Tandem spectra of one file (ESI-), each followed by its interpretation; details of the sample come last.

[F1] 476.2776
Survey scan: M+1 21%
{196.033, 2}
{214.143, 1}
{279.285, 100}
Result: The ion is C23H43NO7P-. A better scan would help confirm this. Some main peaks are unassigned, so the spectrum may be mixed. Eluted at 80.3 min. Collision energy 35.

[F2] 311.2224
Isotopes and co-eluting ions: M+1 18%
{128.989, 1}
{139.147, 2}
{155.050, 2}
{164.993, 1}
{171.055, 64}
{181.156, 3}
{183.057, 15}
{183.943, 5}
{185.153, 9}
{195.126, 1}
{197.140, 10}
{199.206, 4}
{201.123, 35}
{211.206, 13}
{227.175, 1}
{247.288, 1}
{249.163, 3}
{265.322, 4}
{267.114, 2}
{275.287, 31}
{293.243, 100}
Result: Tentative composition C18H31O4-. Some main peaks are unassigned, so the spectrum may be mixed. Eluted at 80.1 min. Collision energy 35.

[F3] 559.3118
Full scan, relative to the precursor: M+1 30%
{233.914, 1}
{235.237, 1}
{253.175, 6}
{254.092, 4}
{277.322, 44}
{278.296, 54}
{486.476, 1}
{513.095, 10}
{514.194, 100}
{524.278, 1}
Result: Tentative composition C28H47O11-. Some main peaks are unassigned, so the spectrum may be mixed. Eluted at 80.3 min. Collision energy 35.

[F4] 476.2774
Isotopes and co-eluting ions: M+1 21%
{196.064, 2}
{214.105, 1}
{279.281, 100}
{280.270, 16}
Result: The ion is C23H43NO7P-. A better scan would help confirm this. Eluted at 80.1 min. Collision energy 35.

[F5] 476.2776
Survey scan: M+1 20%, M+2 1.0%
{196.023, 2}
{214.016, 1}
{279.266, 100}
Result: The ion is C23H43NO7P-. A better scan would help confirm this. Eluted at 80.2 min. Collision energy 35.

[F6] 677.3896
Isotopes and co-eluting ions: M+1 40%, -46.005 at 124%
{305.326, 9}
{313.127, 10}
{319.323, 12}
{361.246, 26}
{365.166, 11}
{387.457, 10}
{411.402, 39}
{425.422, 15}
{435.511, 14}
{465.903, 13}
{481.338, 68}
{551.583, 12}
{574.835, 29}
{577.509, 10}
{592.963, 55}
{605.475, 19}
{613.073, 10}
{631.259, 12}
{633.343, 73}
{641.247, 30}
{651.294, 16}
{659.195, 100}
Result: Tentative composition C37H57O11-. Some main peaks are unassigned, so the spectrum may be mixed. Eluted at 80.3 min. Collision energy 35.

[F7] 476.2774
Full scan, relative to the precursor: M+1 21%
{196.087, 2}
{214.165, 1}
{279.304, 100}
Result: The ion is C23H43NO7P-. A better scan would help confirm this. Eluted at 80.1 min. Collision energy 35.

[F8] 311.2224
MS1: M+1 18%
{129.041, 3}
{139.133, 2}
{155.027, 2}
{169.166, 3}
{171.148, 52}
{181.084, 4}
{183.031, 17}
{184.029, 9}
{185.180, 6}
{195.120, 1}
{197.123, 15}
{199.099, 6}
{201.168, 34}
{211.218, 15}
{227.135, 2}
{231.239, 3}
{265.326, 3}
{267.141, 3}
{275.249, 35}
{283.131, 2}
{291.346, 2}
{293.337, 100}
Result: Tentative composition C18H31O4-. Some main peaks are unassigned, so the spectrum may be mixed. Eluted at 80.1 min. Collision energy 35.

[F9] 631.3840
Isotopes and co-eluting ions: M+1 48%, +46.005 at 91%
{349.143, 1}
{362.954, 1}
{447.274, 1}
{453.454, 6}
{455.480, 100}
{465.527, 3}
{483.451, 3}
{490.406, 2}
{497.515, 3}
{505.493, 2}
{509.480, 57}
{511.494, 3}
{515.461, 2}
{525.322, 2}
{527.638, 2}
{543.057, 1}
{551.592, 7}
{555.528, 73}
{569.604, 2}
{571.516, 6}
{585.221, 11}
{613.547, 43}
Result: Tentative composition C36H55O9-. This ion alone may not settle the call. Some main peaks are unassigned, so the spectrum may be mixed. Eluted at 80.2 min. Collision energy 35.

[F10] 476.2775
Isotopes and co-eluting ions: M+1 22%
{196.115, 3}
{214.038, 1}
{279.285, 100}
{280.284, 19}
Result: The ion is C23H43NO7P-. A better scan would help confirm this. Eluted at 80.2 min. Collision energy 35.

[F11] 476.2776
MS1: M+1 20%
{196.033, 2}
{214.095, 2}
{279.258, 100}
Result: The ion is C23H43NO7P-. A better scan would help confirm this. Eluted at 80.1 min. Collision energy 35.

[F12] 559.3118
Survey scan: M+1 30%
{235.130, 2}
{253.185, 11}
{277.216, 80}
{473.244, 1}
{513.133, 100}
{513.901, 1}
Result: Tentative composition C28H47O11-. Some main peaks are unassigned, so the spectrum may be mixed. Eluted at 80.3 min. Collision energy 35.

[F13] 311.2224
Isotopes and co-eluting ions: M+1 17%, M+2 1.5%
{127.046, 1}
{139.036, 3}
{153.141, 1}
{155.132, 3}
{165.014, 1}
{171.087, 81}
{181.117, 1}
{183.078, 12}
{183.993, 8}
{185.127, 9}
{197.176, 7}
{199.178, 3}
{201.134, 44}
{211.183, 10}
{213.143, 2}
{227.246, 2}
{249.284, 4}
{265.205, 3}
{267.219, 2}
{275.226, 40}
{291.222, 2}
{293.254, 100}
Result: Tentative composition C18H31O4-. Some main peaks are unassigned, so the spectrum may be mixed. Eluted at 80.3 min. Collision energy 35.

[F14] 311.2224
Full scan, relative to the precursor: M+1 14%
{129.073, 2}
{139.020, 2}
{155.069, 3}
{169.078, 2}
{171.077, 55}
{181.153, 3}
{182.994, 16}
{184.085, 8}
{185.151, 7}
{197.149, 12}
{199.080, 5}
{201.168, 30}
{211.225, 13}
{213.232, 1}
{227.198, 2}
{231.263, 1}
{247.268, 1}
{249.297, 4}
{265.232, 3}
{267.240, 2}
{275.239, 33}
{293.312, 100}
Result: Tentative composition C18H31O4-. Some main peaks are unassigned, so the spectrum may be mixed. Eluted at 80.1 min. Collision energy 35.

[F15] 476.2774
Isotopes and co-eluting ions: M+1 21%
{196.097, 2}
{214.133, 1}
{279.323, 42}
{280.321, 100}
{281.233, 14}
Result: The ion is C23H43NO7P-. A better scan would help confirm this. Some main peaks are unassigned, so the spectrum may be mixed. Eluted at 80.1 min. Collision energy 35.

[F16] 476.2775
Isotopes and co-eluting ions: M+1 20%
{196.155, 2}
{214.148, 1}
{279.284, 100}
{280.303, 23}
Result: The ion is C23H43NO7P-. A better scan would help confirm this. Eluted at 80.1 min. Collision energy 35.

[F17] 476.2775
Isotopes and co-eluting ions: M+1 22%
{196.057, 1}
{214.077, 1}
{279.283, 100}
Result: The ion is C23H43NO7P-. A better scan would help confirm this. Eluted at 80.2 min. Collision energy 35.

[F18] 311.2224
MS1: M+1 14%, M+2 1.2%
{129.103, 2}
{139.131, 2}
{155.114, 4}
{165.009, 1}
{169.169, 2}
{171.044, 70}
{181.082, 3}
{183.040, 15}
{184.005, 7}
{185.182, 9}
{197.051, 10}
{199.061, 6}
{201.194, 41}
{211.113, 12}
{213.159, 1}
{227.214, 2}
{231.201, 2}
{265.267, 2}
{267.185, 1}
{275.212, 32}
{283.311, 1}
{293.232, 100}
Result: Tentative composition C18H31O4-. A better scan would help confirm this. Some main peaks are unassigned, so the spectrum may be mixed. Eluted at 80.2 min. Collision energy 35.

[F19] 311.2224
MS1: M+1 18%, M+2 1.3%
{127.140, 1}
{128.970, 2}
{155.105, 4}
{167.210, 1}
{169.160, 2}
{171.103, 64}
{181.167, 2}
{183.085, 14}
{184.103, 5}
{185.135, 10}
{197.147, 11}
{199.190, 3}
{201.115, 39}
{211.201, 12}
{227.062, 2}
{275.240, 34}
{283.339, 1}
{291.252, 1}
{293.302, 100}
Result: Tentative composition C18H31O4-. Some main peaks are unassigned, so the spectrum may be mixed. Eluted at 80.2 min. Collision energy 35.

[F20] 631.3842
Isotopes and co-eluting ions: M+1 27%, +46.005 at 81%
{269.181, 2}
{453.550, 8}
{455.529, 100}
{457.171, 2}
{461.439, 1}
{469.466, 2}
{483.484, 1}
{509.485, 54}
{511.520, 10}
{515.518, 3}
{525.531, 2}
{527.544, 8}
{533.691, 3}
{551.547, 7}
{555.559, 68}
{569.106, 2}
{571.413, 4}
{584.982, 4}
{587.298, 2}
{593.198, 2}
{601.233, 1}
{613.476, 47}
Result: Tentative composition C36H55O9-. This ion alone may not settle the call. Some main peaks are unassigned, so the spectrum may be mixed. Eluted at 80.3 min. Collision energy 35.

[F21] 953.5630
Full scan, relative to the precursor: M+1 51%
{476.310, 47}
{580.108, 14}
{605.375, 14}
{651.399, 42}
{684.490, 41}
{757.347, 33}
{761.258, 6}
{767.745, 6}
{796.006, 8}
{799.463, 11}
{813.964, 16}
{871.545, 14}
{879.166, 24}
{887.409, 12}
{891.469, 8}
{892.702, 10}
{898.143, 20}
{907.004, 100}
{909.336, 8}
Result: Tentative composition C46H87N2O14P2-. This ion alone may not settle the call. Eluted at 80.1 min. Collision energy 35.

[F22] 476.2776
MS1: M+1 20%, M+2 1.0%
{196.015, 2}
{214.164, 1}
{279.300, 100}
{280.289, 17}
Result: The ion is C23H43NO7P-. A better scan would help confirm this. Eluted at 80.2 min. Collision energy 35.

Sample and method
Listed for the study as a whole: Petroselinum crispum, blank sample
MS platform: LTQ-FT (Thermo Fisher Scientific)
Sample metadata: tissue: shoot; organism: Petroselinum crispum; treatment: cultivation shelf grown; cultivar: Paramount
Title: LC-MS analysis of parsley
Repository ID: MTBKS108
